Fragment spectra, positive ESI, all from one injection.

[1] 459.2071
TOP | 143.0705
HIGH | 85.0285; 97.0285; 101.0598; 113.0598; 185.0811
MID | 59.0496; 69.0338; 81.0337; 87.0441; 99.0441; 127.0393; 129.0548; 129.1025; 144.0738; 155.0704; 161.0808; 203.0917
Best ion formula, uncertain: C18H35O13+. Eluted at 0.5 min.
Assigned peaks: 203.0917: C9H15O5+; 185.0811: C9H13O4+; 161.0808: C7H13O4+; 155.0704: C8H11O3+; 143.0705: C7H11O3+; 129.0548: C6H9O3+; 127.0393: C6H7O3+; 113.0598: C6H9O2+; 101.0598: C5H9O2+; 99.0441: C5H7O2+; 97.0285: C5H5O2+; 87.0441: C4H7O2+; 85.0285: C4H5O2+; 81.0337: C5H5O+; 69.0338: C4H5O+; 59.0496: C3H7O+

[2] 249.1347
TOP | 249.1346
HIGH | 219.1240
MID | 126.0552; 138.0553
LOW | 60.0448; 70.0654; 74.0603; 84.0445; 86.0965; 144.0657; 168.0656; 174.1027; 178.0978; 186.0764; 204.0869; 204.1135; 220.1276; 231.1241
Best ion formula, uncertain: C12H17N4O2+. Eluted at 0.4 min.
Assigned peaks: 249.1346: C12H17N4O2+ precursor; 231.1241: C12H15N4O+ loss of H2O; 219.1240: C11H15N4O+ loss of CH2O; 204.1135: C11H14N3O+ loss of CH3NO; 178.0978: C9H12N3O+ loss of C3H5NO; 174.1027: C10H12N3+ loss of C2H5NO2; 138.0553: C7H8NO2+; 126.0552: C6H8NO2+; 86.0965: C5H12N+; 84.0445: C4H6NO+; 74.0603: C3H8NO+; 70.0654: C4H8N+; 60.0448: C2H6NO+

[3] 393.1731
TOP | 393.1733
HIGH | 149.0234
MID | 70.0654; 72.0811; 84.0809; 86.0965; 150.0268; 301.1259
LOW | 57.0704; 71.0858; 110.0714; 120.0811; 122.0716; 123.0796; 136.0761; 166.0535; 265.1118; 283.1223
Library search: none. No formula scored well. By mass alone: 136.0761 C8H10NO+, 122.0716 C6H8N3+, 120.0811 C8H10N+, 110.0714 C5H8N3+, 86.0965 C5H12N+, 84.0809 C5H10N+, 72.0811 C4H10N+, 71.0858 C5H11+, 70.0654 C4H8N+, 57.0704 C4H9+. Possible markers: 136.0761 (tyrosine immonium), 120.0811 (phenylalanine immonium), 110.0714 (histidine immonium). Eluted at 0.5 min.

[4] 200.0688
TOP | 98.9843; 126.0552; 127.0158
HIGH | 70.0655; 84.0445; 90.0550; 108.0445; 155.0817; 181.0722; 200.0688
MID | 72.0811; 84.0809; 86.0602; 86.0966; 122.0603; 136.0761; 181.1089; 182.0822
Best ion formula, uncertain: C7H15KNO3+. This ion alone may not settle the call. Eluted at 0.3 min.
Assigned peaks: 200.0688: C7H15KNO3+ precursor; 127.0158: C4H8KO2+ loss of C3H7NO; 98.9843: C2H4KO2+; 90.0550: C3H8NO2+; 86.0966: C5H12N+; 86.0602: C4H8NO+; 84.0809: C5H10N+; 84.0445: C4H6NO+; 72.0811: C4H10N+; 70.0655: C4H8N+

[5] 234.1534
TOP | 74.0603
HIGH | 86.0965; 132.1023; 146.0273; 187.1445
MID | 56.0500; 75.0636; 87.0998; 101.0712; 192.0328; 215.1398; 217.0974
Ion C10H21N2O4+, likely [M+H]+ of C10H20N2O4; structure open. Class: Carboxylic acids and derivatives. What was isolated is the M+1 isotope of that ion. Eluted at 0.6 min.

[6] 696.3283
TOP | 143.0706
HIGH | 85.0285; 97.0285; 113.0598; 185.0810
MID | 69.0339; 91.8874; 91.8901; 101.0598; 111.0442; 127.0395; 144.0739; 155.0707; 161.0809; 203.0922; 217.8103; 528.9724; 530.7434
Ion C27H54NO19+, likely [M+NH4]+ of C27H50O19; structure open. Eluted at 1.9 min.
Assigned peaks: 203.0922: C9H15O5+; 185.0810: C9H13O4+; 161.0809: C7H13O4+; 155.0707: C8H11O3+; 143.0706: C7H11O3+; 127.0395: C6H7O3+; 113.0598: C6H9O2+; 111.0442: C6H7O2+; 101.0598: C5H9O2+; 97.0285: C5H5O2+; 85.0285: C4H5O2+; 69.0339: C4H5O+

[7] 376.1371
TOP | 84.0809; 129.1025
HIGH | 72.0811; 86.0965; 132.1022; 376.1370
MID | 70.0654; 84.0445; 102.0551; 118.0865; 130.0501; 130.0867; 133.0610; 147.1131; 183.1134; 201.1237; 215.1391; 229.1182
Ion C14H27KNO8+, likely [M+K]+ of C14H27NO8; structure open. This ion alone may not settle the call. Eluted at 0.4 min.
Assigned peaks: 376.1370: C14H27KNO8+ precursor; 132.1022: C6H14NO2+; 130.0867: C6H12NO2+; 130.0501: C5H8NO3+; 118.0865: C5H12NO2+; 102.0551: C4H8NO2+; 86.0965: C5H12N+; 84.0809: C5H10N+; 84.0445: C4H6NO+; 72.0811: C4H10N+; 70.0654: C4H8N+

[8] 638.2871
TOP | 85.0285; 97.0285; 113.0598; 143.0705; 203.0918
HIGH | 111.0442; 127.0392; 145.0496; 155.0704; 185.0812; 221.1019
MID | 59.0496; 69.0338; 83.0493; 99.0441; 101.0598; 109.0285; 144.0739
Ion C24H48NO18+, likely [M+NH4]+ of C24H44O18; structure open. Eluted at 0.4 min.
Assigned peaks: 221.1019: C9H17O6+; 203.0918: C9H15O5+; 185.0812: C9H13O4+; 155.0704: C8H11O3+; 145.0496: C6H9O4+; 143.0705: C7H11O3+; 127.0392: C6H7O3+; 113.0598: C6H9O2+; 111.0442: C6H7O2+; 109.0285: C6H5O2+; 101.0598: C5H9O2+; 99.0441: C5H7O2+; 97.0285: C5H5O2+; 85.0285: C4H5O2+; 83.0493: C5H7O+; 69.0338: C4H5O+; 59.0496: C3H7O+

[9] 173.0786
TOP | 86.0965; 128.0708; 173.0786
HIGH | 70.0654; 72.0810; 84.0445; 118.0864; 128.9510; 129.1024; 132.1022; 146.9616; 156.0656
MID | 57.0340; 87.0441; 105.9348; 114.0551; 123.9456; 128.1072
Likely inorganic or metal-containing ion. This scan alone may not settle the call. Eluted at 0.4 min.

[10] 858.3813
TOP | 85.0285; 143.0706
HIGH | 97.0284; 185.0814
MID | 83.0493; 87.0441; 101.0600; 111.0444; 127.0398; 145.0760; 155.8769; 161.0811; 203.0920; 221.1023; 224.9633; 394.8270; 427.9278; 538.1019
Best ion formula, uncertain: C33H64NO24+. Eluted at 1.0 min.
Assigned peaks: 427.9278: C2H6NO24+; 221.1023: C9H17O6+; 203.0920: C9H15O5+; 185.0814: C9H13O4+; 161.0811: C7H13O4+; 143.0706: C7H11O3+; 127.0398: C6H7O3+; 111.0444: C6H7O2+; 101.0600: C5H9O2+; 97.0284: C5H5O2+; 87.0441: C4H7O2+; 85.0285: C4H5O2+; 83.0493: C5H7O+

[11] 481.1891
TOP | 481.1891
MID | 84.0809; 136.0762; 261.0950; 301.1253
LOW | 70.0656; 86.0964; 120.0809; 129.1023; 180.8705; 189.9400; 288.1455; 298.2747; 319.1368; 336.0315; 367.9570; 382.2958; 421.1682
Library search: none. No formula scored well. Mass differences fit C2H4O2 to 421.1682, C6H10O5 to 319.1368, C6H12O6 to 301.1253. By mass alone: 136.0762 C8H10NO+, 129.1023 C6H13N2O+, 120.0809 C8H10N+, 86.0964 C5H12N+, 84.0809 C5H10N+, 70.0656 C4H8N+. Possible markers: 136.0762 (tyrosine immonium), 120.0809 (phenylalanine immonium), 86.0964 (leucine or isoleucine immonium). Eluted at 0.6 min.

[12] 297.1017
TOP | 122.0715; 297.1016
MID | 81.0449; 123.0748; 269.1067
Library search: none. Candidate ion formulas, none certain: C12H17N4O3S+ (score 0.64, explains 87%). The first would be C12H16N4O3S as [M+H]+. If C12H17N4O3S+: fragments: 269.1067 C11H17N4O2S+, 122.0715 C6H8N3+, 81.0449 C4H5N2+. Eluted at 0.4 min.

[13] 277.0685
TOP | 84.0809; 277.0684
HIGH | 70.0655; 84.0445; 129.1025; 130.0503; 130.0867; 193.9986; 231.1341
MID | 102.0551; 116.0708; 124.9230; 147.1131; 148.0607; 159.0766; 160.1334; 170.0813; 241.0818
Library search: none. No formula scored well. By mass alone: 170.0813 C8H12NO3+, 159.0766 C6H11N2O3+, 148.0607 C5H10NO4+, 130.0867 C6H12NO2+, 130.0503 C5H8NO3+, 129.1025 C6H13N2O+, 116.0708 C5H10NO2+, 102.0551 C4H8NO2+, 84.0809 C5H10N+, 84.0445 C4H6NO+, 70.0655 C4H8N+. Possible markers: 84.0809 (lysine or pipecolate immonium), 84.0445 (glutamate or glutamine fragment), 70.0655 (proline immonium). Eluted at 0.3 min.

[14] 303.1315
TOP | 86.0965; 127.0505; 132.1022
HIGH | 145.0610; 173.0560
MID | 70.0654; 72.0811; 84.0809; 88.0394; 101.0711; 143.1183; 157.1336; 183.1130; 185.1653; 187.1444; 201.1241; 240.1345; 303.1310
Ion C14H20N2NaO4+, likely [M+Na]+ of C14H20N2O4; structure open. This ion alone may not settle the call. Eluted at 0.6 min.
Assigned peaks: 303.1310: C14H20N2NaO4+ precursor; 201.1241: C9H17N2O3+; 183.1130: C9H15N2O2+; 173.0560: C6H9N2O4+; 157.1336: C8H17N2O+; 145.0610: C5H9N2O3+; 143.1183: C7H15N2O+; 132.1022: C6H14NO2+; 127.0505: C5H7N2O2+; 101.0711: C4H9N2O+; 88.0394: C3H6NO2+; 86.0965: C5H12N+; 84.0809: C5H10N+; 72.0811: C4H10N+; 70.0654: C4H8N+

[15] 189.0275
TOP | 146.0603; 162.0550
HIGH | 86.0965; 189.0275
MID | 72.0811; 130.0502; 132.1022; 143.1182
Best ion formula, uncertain: C7H6N2NaO3+. This ion alone may not settle the call. Some main peaks are unassigned, so the spectrum may be mixed. Eluted at 0.8 min.

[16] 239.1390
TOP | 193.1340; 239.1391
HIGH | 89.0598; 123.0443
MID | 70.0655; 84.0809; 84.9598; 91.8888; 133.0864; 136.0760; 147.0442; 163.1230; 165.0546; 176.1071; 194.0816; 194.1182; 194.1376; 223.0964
[M+H]+ of C12H18N2O3, probably NCCCNC(Cc1ccc(O)cc1)C(=O)O. Eluted at 0.8 min.
Assigned peaks: 239.1391: C12H19N2O3+ precursor; 194.1182: C11H16NO2+ loss of CH3NO; 194.0816: C10H12NO3+ loss of C2H7N; 193.1340: C11H17N2O+ loss of CH2O2; 176.1071: C11H14NO+ loss of CH5NO2; 165.0546: C9H9O3+ loss of C3H10N2; 163.1230: C10H15N2+ loss of C2H4O3; 147.0442: C9H7O2+ loss of C3H12N2O; 136.0760: C8H10NO+ tyrosine immonium; 123.0443: C7H7O2+; 84.0809: C5H10N+; 70.0655: C4H8N+
Candidates, with the chance of each: 0.87 NCCCNC(Cc1ccc(O)cc1)C(=O)O as [M+H]+; 0.04 2-(cyclopropylamino)-3-(4-hydroxyphenyl)propanoic acid, O=C(O)C(Cc1ccc(O)cc1)NC1CC1 as [M+NH4]+; 0.09 other

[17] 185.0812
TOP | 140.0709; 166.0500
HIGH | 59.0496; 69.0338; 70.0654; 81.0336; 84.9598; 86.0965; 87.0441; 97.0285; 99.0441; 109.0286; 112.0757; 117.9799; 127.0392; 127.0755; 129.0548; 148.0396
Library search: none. No formula scored well. By mass alone: 140.0709 C7H10NO2+, 129.0548 C6H9O3+, 127.0755 C7H11O2+, 127.0392 C6H7O3+, 112.0757 C6H10NO+, 109.0286 C6H5O2+, 99.0441 C5H7O2+, 97.0285 C5H5O2+, 87.0441 C4H7O2+, 81.0336 C5H5O+, 69.0338 C4H5O+, 59.0496 C3H7O+. Eluted at 0.5 min.

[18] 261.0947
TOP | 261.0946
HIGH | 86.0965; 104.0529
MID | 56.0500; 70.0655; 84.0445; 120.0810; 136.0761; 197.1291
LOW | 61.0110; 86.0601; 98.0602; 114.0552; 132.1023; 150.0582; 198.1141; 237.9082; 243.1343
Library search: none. No formula scored well. By mass alone: 136.0761 C8H10NO+, 114.0552 C5H8NO2+, 98.0602 C5H8NO+, 86.0965 C5H12N+, 86.0601 C4H8NO+, 84.0445 C4H6NO+, 70.0655 C4H8N+, 56.0500 C3H6N+. Possible markers: 136.0761 (tyrosine immonium), 86.0965 (leucine or isoleucine immonium), 84.0445 (glutamate or glutamine fragment). Eluted at 1.6 min.

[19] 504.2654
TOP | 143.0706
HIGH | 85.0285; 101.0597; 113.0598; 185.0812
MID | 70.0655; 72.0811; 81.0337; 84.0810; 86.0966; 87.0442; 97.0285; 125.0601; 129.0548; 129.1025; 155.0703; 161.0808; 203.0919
Ion C20H42NO13+, likely [M+NH4]+ of C20H38O13; structure open. Eluted at 0.5 min.
Assigned peaks: 203.0919: C9H15O5+; 185.0812: C9H13O4+; 161.0808: C7H13O4+; 155.0703: C8H11O3+; 143.0706: C7H11O3+; 129.0548: C6H9O3+; 125.0601: C7H9O2+; 113.0598: C6H9O2+; 101.0597: C5H9O2+; 97.0285: C5H5O2+; 87.0442: C4H7O2+; 85.0285: C4H5O2+; 81.0337: C5H5O+

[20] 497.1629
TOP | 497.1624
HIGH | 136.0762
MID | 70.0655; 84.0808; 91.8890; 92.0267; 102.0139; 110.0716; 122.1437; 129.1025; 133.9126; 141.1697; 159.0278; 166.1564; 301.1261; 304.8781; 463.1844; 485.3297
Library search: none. No formula scored well. By mass alone: 136.0762 C8H10NO+, 129.1025 C6H13N2O+, 110.0716 C5H8N3+, 84.0808 C5H10N+, 70.0655 C4H8N+. Possible markers: 136.0762 (tyrosine immonium), 110.0716 (histidine immonium), 84.0808 (lysine or pipecolate immonium). Eluted at 0.4 min.

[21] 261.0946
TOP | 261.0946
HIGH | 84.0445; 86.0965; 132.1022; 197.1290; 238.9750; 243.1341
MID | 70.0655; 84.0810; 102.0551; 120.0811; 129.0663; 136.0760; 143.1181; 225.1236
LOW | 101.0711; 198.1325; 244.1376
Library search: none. No formula scored well. By mass alone: 136.0760 C8H10NO+, 129.0663 C5H9N2O2+, 102.0551 C4H8NO2+, 101.0711 C4H9N2O+, 86.0965 C5H12N+, 84.0810 C5H10N+, 84.0445 C4H6NO+, 70.0655 C4H8N+. Possible markers: 136.0760 (tyrosine immonium), 86.0965 (leucine or isoleucine immonium), 84.0445 (glutamate or glutamine fragment). Eluted at 0.8 min.

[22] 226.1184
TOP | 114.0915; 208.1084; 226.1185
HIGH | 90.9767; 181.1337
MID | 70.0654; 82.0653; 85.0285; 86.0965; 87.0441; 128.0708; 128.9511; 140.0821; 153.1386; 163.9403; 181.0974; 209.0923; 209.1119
Ion C10H16N3O3+, likely [M+H]+ of C10H15N3O3; structure open. Eluted at 1.1 min.
Assigned peaks: 226.1185: C10H16N3O3+ precursor; 209.0923: C10H13N2O3+ loss of NH3; 208.1084: C10H14N3O2+ loss of H2O; 181.0974: C9H13N2O2+ loss of CH3NO; 140.0821: C6H10N3O+ loss of C4H6O2; 128.0708: C6H10NO2+ loss of C4H6N2O; 114.0915: C6H12NO+; 87.0441: C4H7O2+; 86.0965: C5H12N+; 85.0285: C4H5O2+; 82.0653: C5H8N+; 70.0654: C4H8N+

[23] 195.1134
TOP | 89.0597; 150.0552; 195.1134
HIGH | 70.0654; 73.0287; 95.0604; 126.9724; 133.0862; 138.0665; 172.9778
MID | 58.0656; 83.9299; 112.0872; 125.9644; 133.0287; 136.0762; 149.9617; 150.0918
Best ion formula, uncertain: C10H15N2O2+. Eluted at 0.7 min.
Assigned peaks: 195.1134: C10H15N2O2+ precursor; 150.0918: C9H12NO+ loss of CH3NO; 150.0552: C8H8NO2+ loss of C2H7N; 136.0762: C8H10NO+ loss of C2H5NO; 95.0604: C5H7N2+; 73.0287: C3H5O2+; 70.0654: C4H8N+; 58.0656: C3H8N+

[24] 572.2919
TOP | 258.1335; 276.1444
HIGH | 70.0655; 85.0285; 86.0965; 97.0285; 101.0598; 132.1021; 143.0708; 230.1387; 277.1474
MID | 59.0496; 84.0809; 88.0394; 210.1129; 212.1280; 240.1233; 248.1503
Best ion formula, uncertain: C24H46NO14+. Eluted at 2.0 min.
Assigned peaks: 276.1444: C12H22NO6+; 258.1335: C12H20NO5+; 248.1503: C11H22NO5+; 240.1233: C12H18NO4+; 230.1387: C11H20NO4+; 212.1280: C11H18NO3+; 210.1129: C11H16NO3+; 143.0708: C7H11O3+; 132.1021: C6H14NO2+; 101.0598: C5H9O2+; 97.0285: C5H5O2+; 88.0394: C3H6NO2+; 86.0965: C5H12N+; 85.0285: C4H5O2+; 84.0809: C5H10N+; 70.0655: C4H8N+; 59.0496: C3H7O+

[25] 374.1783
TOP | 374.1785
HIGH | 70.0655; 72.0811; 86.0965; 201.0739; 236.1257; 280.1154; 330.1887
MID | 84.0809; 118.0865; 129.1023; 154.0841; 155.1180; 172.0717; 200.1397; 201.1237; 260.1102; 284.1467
Ion C15H29NNaO8+, likely [M+Na]+ of C15H29NO8; structure open. This ion alone may not settle the call. Eluted at 0.5 min.
Assigned peaks: 374.1785: C15H29NNaO8+ precursor; 330.1887: C14H29NNaO6+ loss of CO2; 284.1467: C12H23NNaO5+ loss of C3H6O3; 260.1102: C9H19NNaO6+; 236.1257: C11H19NNaO3+; 201.0739: C7H14NaO5+; 154.0841: C6H13NNaO2+; 118.0865: C5H12NO2+; 86.0965: C5H12N+; 84.0809: C5H10N+; 72.0811: C4H10N+; 70.0655: C4H8N+
